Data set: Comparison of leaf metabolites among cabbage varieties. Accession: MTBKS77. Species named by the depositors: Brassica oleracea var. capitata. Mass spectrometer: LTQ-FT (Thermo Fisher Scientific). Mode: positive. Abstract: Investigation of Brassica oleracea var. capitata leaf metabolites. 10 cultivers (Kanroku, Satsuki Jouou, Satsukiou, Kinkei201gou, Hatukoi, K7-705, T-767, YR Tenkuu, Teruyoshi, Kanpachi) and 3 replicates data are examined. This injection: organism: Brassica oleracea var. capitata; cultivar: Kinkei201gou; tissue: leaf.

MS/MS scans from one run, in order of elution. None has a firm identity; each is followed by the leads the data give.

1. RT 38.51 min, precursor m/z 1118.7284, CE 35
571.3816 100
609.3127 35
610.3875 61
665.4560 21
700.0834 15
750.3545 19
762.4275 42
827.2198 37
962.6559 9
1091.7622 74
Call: Best ion formula, uncertain: C60H96N9O11+. Another ion of the same compound would help confirm this. Much of the strong signal is not assigned to this ion.

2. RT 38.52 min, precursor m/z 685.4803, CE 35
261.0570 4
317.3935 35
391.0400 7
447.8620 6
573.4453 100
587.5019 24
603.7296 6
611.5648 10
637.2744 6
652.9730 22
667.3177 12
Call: A weak lead: PA 35:3, C38H69O8P, [M+H]+.
Peak formulas, by exact mass: 573.4453 C36H62O3P+ (loss of C2H8O5); 587.5019 C38H67O4+ (loss of H3PO4)

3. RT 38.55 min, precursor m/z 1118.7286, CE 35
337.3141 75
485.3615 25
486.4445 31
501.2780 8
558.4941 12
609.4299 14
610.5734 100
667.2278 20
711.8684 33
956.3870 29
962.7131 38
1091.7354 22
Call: Best ion formula, uncertain: C60H96N9O11+. Another ion of the same compound would help confirm this. Much of the strong signal is not assigned to this ion.

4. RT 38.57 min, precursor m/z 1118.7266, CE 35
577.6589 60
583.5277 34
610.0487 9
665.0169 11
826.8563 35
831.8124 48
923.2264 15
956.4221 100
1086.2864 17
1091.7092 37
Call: Best ion formula, uncertain: C60H96N9O11+. Another ion of the same compound would help confirm this. Much of the strong signal is not assigned to this ion.

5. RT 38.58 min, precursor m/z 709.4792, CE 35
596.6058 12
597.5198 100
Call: Best ion formula, uncertain: C40H70O8P+. This scan alone may not settle the call. Much of the strong signal is not assigned to this ion.

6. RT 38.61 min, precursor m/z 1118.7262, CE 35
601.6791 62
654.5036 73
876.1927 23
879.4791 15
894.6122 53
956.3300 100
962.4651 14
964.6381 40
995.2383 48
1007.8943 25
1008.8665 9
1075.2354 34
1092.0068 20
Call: Best ion formula, uncertain: C60H96N9O11+. Another ion of the same compound would help confirm this. Much of the strong signal is not assigned to this ion.

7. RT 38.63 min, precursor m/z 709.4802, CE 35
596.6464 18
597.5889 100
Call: Best ion formula, uncertain: C40H70O8P+. This scan alone may not settle the call. Much of the strong signal is not assigned to this ion.

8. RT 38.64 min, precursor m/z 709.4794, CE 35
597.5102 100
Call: Best ion formula, uncertain: C40H70O8P+. This scan alone may not settle the call.
